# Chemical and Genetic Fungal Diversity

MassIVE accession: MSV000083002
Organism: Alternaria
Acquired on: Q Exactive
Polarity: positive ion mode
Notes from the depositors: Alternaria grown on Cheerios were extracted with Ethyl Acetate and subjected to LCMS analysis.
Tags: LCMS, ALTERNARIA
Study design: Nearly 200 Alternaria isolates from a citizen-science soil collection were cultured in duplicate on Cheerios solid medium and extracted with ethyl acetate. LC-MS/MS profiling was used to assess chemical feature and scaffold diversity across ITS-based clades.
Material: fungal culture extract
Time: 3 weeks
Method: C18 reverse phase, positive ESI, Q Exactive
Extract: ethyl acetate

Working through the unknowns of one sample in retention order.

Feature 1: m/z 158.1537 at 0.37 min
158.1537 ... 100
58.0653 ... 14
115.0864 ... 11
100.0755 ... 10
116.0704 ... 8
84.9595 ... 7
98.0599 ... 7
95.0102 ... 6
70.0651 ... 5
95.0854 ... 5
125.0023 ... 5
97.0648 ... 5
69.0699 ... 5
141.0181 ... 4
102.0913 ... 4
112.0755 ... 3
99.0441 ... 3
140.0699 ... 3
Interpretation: Tentative composition C9H20NO+.

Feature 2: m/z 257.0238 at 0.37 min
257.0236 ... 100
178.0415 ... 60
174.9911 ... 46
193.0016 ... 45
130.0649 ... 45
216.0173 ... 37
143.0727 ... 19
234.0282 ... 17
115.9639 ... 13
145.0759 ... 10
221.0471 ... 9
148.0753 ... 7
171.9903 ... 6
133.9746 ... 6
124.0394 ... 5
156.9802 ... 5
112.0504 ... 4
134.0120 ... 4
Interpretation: Tentative composition C11H11Cl2N2O+.

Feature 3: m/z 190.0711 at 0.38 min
130.0497 ... 100 [C5H8NO3+]
146.9611 ... 27
166.9872 ... 27
128.9504 ... 22
148.0602 ... 21 [C5H10NO4+]
84.0442 ... 20 [C4H6NO+]
86.0599 ... 20 [C4H8NO+]
86.0962 ... 19
145.0968 ... 16
99.0439 ... 14 [C5H7O2+]
102.0548 ... 14 [C4H8NO2+]
72.0807 ... 13 [C4H10N+]
148.9768 ... 12
85.0759 ... 10
176.9716 ... 10
190.0688 ... 9 [C7H12NO5+ precursor]
172.0600 ... 8 [C7H10NO4+]
167.9508 ... 8
Interpretation: Likely formula C7H11NO5 ([M+H]+, ion C7H12NO5+). Likely class: Carboxylic acids and derivatives. (p = 0.77).
Candidates for C7H11NO5 [M+H]+, with the chance of each: N-acetyl-dl-glutamic acid, CC(=O)NC(CCC(=O)O)C(=O)O: 0.26; none of these: 0.74

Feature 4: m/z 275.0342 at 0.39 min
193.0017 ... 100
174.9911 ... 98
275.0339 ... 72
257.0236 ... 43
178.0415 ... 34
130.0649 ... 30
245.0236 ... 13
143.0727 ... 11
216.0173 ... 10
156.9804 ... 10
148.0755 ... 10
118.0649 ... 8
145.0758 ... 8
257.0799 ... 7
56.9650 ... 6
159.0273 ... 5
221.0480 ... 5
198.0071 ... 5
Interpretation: Tentative composition C11H13Cl2N2O2+.

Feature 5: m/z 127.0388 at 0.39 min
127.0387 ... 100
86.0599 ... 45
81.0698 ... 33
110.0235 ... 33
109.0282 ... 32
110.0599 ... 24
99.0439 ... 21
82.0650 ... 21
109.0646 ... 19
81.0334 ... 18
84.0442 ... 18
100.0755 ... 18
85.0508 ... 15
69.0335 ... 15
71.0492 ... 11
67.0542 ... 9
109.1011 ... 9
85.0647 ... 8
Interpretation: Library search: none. Formula: undetermined. Losses from the precursor: H2O to 109.0282, CO to 99.0439, CH2O2 to 81.0334. By mass alone: 109.0282 C6H5O2+, 99.0439 C5H7O2+, 81.0334 C5H5O+, 71.0492 C4H7O+, 69.0335 C4H5O+, 67.0542 C5H7+.

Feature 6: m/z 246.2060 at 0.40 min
246.2060 ... 100 [C13H28NO3+ precursor]
102.0912 ... 28 [C5H12NO+]
86.0963 ... 18 [C5H12N+]
146.1172 ... 10 [C7H16NO2+]
73.0283 ... 7 [C3H5O2+]
62.0602 ... 6 [C2H8NO+]
106.0861 ... 6 [C4H12NO2+]
113.0343 ... 4
151.0724 ... 3
123.1166 ... 3 [C9H15+]
183.0622 ... 3
126.0548 ... 2
114.0380 ... 2
72.0807 ... 2 [C4H10N+]
129.0907 ... 2 [C7H13O2+]
84.0443 ... 2 [C4H6NO+]
173.9844 ... 2
118.0648 ... 2
Interpretation: Tentative composition C13H28NO3+. (p = 0.81).
Candidates for C13H27NO3 [M+H]+, with the chance of each: CC1(C)CC(O)CC(C)(C)N1CCOCCO (in silico): 0.07; CC(C)(O)CON1C(C)(C)CC(O)CC1(C)C: 0.04; none of these: 0.89

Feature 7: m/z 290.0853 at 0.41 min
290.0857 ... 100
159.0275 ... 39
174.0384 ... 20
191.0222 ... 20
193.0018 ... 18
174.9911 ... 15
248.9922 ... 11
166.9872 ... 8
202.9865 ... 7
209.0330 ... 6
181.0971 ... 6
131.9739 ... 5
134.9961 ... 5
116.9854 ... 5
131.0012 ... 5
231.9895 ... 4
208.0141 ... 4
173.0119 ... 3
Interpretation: Tentative composition C10H13N5NaO4+. This scan alone may not settle the call.

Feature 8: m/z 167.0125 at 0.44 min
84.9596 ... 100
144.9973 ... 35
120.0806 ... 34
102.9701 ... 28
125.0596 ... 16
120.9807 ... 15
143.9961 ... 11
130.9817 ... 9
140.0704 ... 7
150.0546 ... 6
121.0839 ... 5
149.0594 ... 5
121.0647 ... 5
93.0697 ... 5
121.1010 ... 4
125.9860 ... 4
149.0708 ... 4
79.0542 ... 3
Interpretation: Likely inorganic or metal-containing ion. This scan alone may not settle the call. (p = 0.78)

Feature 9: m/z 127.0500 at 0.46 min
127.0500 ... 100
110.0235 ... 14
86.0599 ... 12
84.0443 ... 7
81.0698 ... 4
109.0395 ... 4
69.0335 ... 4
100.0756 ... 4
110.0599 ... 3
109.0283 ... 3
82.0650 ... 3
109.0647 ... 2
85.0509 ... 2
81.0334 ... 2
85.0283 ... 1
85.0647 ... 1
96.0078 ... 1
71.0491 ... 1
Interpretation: Likely formula C5H6N2O2 ([M+H]+, ion C5H7N2O2+).

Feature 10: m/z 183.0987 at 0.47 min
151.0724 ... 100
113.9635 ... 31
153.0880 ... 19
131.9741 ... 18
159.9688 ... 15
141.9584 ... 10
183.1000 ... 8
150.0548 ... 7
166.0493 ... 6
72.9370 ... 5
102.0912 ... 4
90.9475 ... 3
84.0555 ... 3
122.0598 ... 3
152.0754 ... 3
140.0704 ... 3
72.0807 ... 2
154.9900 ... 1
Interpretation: Tentative composition C6H11N6O+. May be an in-source fragment. (p = 0.90)

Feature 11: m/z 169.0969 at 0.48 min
169.0968 ... 100 [C8H13N2O2+ precursor]
70.0651 ... 33 [C4H8N+]
151.0725 ... 27
139.0725 ... 14
128.0452 ... 14
140.0703 ... 13 [C7H10NO2+]
98.0599 ... 9 [C5H8NO+]
151.0861 ... 7 [C8H11N2O+]
146.9611 ... 6
128.9505 ... 6
152.0698 ... 5 [C8H10NO2+]
141.1020 ... 4 [C7H13N2O+]
151.0502 ... 4
126.0547 ... 4 [C6H8NO2+]
146.9931 ... 3
122.0712 ... 3
146.0297 ... 3
145.9976 ... 3
Interpretation: Likely formula C8H12N2O2 ([M+H]+, ion C8H13N2O2+). (p = 0.80).
Candidates for C8H12N2O2 [M+H]+, with the chance of each: Cyclo(-Ala-Pro), CC1N=C(O)C2CCCN2C1=O: 0.15; none of these: 0.85

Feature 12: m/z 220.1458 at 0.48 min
220.1460 ... 100 [C11H23ClNO+ precursor]
120.0573 ... 55 [C5H11ClN+]
80.0260 ... 17 [C2H7ClN+]
90.0548 ... 6
123.1166 ... 4 [C9H15+]
85.0646 ... 4 [C5H9O+]
174.0546 ... 4
164.0834 ... 4 [C7H15ClNO+]
202.0491 ... 4
90.9764 ... 3
202.0165 ... 2
175.0882 ... 2 [C9H16ClO+]
175.0731 ... 2
162.0070 ... 2
202.1070 ... 2
57.0701 ... 2
146.0600 ... 2
184.0961 ... 2
Interpretation: Likely formula C11H22ClNO ([M+H]+, ion C11H23ClNO+). Likely class: Piperidines. (p = 0.78).
Candidates for C11H22ClNO [M+H]+, with the chance of each: CC1(C)CC(O)CC(C)(C)N1CCCl (in silico): 0.18; none of these: 0.82

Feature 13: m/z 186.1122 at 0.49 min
102.0912 ... 100 [C5H12NO+]
144.9973 ... 82
57.0701 ... 81 [C4H9+]
102.0549 ... 71 [C4H8NO2+]
140.0703 ... 58 [C7H10NO2+]
84.9596 ... 45
85.0283 ... 39 [C4H5O2+]
81.0698 ... 36 [C6H9+]
169.0604 ... 35
168.0650 ... 34
121.1010 ... 25
153.9977 ... 25
139.0726 ... 24
186.1109 ... 24 [C9H16NO3+ precursor]
103.0943 ... 22
172.0080 ... 21
144.1015 ... 21 [C7H14NO2+]
126.0548 ... 20 [C6H8NO2+]
Interpretation: Likely formula C9H15NO3 ([M+H]+, ion C9H16NO3+). This scan alone may not settle the call. (p = 0.89)

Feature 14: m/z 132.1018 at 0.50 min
86.0963 ... 100 [C5H12N+]
72.0807 ... 30 [C4H10N+]
132.1018 ... 7 [C6H14NO2+ precursor]
69.0699 ... 5 [C5H9+]
87.0995 ... 4
105.0696 ... 3
103.0541 ... 3
114.0910 ... 3
122.0191 ... 2
71.0491 ... 2
55.0545 ... 2
113.0594 ... 1
73.0841 ... 1
104.0572 ... 1
Interpretation: [M+H]+ of C6H13NO2; a weak lead is Leucine, CC(C)CC(N)C(=O)O or something close to it. Likely class: Carboxylic acids and derivatives. (p = 0.53).
Candidates for C6H13NO2 [M+H]+, with the chance of each: Leucine, CC(C)CC(N)C(=O)O: 0.53; Isoleucine, CCC(C)C(N)C(=O)O: 0.09; none of these: 0.38

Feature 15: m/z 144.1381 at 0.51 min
62.0602 ... 100 [C2H8NO+]
84.9595 ... 47
83.0854 ... 20 [C6H11+]
55.0545 ... 18 [C4H7+]
126.0369 ... 17
144.1380 ... 17 [C8H18NO+ precursor]
98.0599 ... 15
122.0190 ... 14
102.9701 ... 12
113.0291 ... 9
126.0911 ... 9
120.9807 ... 7
100.0755 ... 6 [C5H10NO+]
84.0805 ... 6 [C5H10N+]
85.0647 ... 5 [C5H9O+]
121.9660 ... 5
102.0912 ... 4
84.0445 ... 4
Interpretation: [M+H]+ of C8H17NO; best candidate, uncertain: 2-(cyclohexylamino)ethanol, OCCNC1CCCCC1. Likely class: Organonitrogen compounds. (p = 0.55).
Candidates for C8H17NO [M+H]+, with the chance of each: 2-(cyclohexylamino)ethanol, OCCNC1CCCCC1: 0.55; none of these: 0.45

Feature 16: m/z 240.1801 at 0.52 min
195.1226 ... 100 [C8H19O5+]
89.0595 ... 35 [C4H9O2+]
198.1120 ... 23
133.0856 ... 22
199.1155 ... 6
205.0496 ... 6
107.0701 ... 5 [C4H11O3+]
153.0404 ... 5
196.1258 ... 5
223.1076 ... 5
151.0963 ... 5 [C6H15O4+]
194.0814 ... 4
157.9923 ... 4
152.0702 ... 4
177.1120 ... 2
81.0699 ... 2
55.0545 ... 2
200.0005 ... 2
Interpretation: Likely formula C10H22O5 ([M+NH4]+, ion C10H26NO5+). (p = 0.75).
Candidates for C10H22O5 [M+NH4]+, with the chance of each: 3,6,9,12-Tetraoxatetradecan-1-ol, CCOCCOCCOCCOCCO: 0.19; none of these: 0.81

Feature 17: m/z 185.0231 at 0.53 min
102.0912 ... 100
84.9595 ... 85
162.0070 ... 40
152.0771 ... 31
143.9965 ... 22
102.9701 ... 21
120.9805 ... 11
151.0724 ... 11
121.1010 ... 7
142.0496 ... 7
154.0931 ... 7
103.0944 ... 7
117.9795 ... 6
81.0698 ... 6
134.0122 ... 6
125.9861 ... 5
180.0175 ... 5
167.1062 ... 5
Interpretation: Probably not a sample metabolite as such: calcium adduct ion, CaC5H9N2O3+. This scan alone may not settle the call. (p = 0.91)

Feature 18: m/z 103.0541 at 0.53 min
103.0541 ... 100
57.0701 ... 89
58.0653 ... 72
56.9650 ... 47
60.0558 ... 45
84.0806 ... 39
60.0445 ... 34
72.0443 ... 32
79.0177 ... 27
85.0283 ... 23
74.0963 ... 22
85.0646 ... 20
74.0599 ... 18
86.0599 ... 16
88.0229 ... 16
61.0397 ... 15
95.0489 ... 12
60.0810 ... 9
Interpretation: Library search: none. Formula: undetermined.

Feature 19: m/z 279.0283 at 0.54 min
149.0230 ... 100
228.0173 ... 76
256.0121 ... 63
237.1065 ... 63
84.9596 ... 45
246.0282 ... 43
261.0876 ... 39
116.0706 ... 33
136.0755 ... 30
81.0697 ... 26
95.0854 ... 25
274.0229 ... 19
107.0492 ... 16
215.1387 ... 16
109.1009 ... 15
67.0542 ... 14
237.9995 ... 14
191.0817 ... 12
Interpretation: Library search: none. Formula: undetermined. By mass alone: 116.0706 C5H10NO2+, 107.0492 C7H7O+, 95.0854 C7H11+, 81.0697 C6H9+, 67.0542 C5H7+.

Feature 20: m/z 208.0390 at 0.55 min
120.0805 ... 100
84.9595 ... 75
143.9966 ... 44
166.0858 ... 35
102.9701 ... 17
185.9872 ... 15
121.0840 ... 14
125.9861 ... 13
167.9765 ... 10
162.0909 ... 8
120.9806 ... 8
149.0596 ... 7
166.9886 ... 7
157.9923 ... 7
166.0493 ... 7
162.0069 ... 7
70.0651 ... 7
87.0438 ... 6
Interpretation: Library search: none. Formula: undetermined. By mass alone: 87.0438 C4H7O2+, 70.0651 C4H8N+.

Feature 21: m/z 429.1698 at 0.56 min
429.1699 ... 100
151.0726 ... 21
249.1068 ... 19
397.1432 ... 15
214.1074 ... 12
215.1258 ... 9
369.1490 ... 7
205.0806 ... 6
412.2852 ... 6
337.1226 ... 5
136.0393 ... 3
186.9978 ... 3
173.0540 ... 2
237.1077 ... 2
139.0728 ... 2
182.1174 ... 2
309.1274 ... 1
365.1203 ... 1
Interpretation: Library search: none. Formula: undetermined. Losses from the precursor: CH4O to 397.1432, C2H4O2 to 369.1490, C6H12O6 to 249.1068.

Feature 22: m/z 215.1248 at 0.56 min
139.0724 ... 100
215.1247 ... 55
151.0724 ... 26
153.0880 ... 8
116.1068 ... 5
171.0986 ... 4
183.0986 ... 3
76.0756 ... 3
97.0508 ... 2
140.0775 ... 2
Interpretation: [M+H]+ of C7H14N6O2; a weak lead is 2-N,4-N-bis(methoxymethyl)-1,3,5-triazine-2,4,6-triamine, COCNc1nc(N)nc(NCOC)n1 or something close to it. (p = 0.51).
Candidates for C7H14N6O2 [M+H]+, with the chance of each: 2-N,2-N-bis(methoxymethyl)-1,3,5-triazine-2,4,6-triamine, COCN(COC)c1nc(N)nc(N)n1: 0.30; 2-N,4-N-bis(methoxymethyl)-1,3,5-triazine-2,4,6-triamine, COCNc1nc(N)nc(NCOC)n1: 0.30; none of these: 0.40

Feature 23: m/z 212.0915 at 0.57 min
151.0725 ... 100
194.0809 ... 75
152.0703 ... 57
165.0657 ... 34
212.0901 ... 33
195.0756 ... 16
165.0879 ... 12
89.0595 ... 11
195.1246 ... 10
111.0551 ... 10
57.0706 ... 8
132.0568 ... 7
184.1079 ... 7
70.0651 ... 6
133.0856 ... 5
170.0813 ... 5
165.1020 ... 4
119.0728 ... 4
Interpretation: Tentative composition C10H14NO4+.

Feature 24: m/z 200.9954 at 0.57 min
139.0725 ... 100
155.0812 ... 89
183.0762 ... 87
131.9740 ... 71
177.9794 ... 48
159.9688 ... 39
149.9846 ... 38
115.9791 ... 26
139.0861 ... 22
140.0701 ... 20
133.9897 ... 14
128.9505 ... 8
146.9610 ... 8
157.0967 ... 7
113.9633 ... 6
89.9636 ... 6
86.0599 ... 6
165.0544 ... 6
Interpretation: Probably not a sample metabolite as such: iron adduct ion, FeC5H9N2O3+. (p = 0.96)

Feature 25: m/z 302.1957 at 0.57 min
302.1956 ... 100 [C15H28NO5+ precursor]
202.1071 ... 40 [C9H16NO4+]
102.0912 ... 37 [C5H12NO+]
123.1166 ... 13 [C9H15+]
162.0757 ... 13 [C6H12NO4+]
145.0492 ... 6 [C6H9O4+]
85.0645 ... 3 [C5H9O+]
62.0602 ... 2 [C2H8NO+]
81.0696 ... 2 [C6H9+]
261.0751 ... 2
84.0806 ... 2 [C5H10N+]
156.1013 ... 2 [C8H14NO2+]
128.1065 ... 2 [C7H14NO+]
151.0724 ... 2
203.1107 ... 2
279.9921 ... 2
116.0705 ... 2 [C5H10NO2+]
246.1337 ... 2
Interpretation: [M+H]+ of C15H27NO5; best candidate, uncertain: CC1(C)CC(O)CC(C)(C)N1CCOC(=O)CCC(=O)O. (p = 0.58).
Candidates for C15H27NO5 [M+H]+, with the chance of each: CC1(C)CC(O)CC(C)(C)N1CCOC(=O)CCC(=O)O: 0.58; CC1(C)CC(OC(=O)CCC(=O)O)CC(C)(C)N1CCO: 0.05; none of these: 0.37
